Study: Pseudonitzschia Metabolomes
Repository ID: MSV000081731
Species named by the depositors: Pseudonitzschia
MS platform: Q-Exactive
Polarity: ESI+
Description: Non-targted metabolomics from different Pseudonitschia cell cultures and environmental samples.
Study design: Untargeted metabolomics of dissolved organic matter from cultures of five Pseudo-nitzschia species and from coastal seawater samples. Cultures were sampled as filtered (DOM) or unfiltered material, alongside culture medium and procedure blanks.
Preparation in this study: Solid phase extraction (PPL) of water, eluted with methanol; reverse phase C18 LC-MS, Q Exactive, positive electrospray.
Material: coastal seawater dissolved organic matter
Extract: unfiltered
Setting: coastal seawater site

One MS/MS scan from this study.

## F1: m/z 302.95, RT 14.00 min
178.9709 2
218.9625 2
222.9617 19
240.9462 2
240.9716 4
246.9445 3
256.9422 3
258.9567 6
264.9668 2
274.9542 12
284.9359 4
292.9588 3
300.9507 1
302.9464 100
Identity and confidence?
Likely inorganic or metal-containing ion. Estimated probability 0.80.
